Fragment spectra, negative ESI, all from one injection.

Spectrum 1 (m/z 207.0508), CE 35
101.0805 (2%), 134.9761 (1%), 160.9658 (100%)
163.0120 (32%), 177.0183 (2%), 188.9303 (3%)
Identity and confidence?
Ion formula probably C7H11O7-. Much of the strong signal is not assigned to this ion. Retention 5.1 min.

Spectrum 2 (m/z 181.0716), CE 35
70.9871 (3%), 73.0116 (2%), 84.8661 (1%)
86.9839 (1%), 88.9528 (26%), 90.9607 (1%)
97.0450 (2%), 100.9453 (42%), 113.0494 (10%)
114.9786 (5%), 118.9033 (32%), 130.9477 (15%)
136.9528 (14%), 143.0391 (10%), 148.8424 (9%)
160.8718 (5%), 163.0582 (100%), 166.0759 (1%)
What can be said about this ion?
Ion formula probably C6H13O6-. Much of the strong signal is not assigned to this ion. Retention 5.2 min.

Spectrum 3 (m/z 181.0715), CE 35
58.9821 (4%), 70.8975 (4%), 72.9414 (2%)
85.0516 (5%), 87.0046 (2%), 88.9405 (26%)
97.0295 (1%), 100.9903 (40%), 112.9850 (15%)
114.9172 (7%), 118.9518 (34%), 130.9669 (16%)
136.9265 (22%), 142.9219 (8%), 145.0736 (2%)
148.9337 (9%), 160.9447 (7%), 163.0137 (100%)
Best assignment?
Ion formula probably C6H13O6-. This scan alone may not settle the call. Much of the strong signal is not assigned to this ion. Retention 5.2 min.

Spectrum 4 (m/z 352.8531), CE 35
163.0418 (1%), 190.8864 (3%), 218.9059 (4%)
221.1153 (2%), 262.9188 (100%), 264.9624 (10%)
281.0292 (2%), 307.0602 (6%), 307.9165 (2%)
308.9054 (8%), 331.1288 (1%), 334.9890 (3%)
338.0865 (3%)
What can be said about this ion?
Likely inorganic or metal-containing ion. This scan alone may not settle the call. (p = 0.78). Retention 5.3 min.

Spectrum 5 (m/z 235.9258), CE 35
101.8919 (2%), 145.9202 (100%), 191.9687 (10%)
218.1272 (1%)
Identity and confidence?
Likely inorganic or metal-containing ion. (p = 0.65). Retention 5.3 min.

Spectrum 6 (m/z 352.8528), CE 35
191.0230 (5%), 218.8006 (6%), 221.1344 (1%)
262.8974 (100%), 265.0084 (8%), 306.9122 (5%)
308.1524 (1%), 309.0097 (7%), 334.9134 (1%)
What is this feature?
Likely inorganic or metal-containing ion. This scan alone may not settle the call. (p = 0.78). Retention 5.3 min.

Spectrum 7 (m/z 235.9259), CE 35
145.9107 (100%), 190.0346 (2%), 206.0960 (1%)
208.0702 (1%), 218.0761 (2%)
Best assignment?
Likely inorganic or metal-containing ion. (p = 0.65). Retention 5.3 min.

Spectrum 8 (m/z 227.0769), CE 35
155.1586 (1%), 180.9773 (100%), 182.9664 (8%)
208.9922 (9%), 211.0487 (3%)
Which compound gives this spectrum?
The ion is C7H15O8-. This scan alone may not settle the call. Much of the strong signal is not assigned to this ion. Retention 5.4 min.

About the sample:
Listed for the study as a whole: Petroselinum crispum, blank sample
Instrument: LTQ-FT (Thermo Fisher Scientific)
This injection: organism: Petroselinum crispum; cultivar: Paramount; tissue: root; treatment: cultivation shelf grown, 15N labeled
Study: LC-MS analysis of parsley
Repository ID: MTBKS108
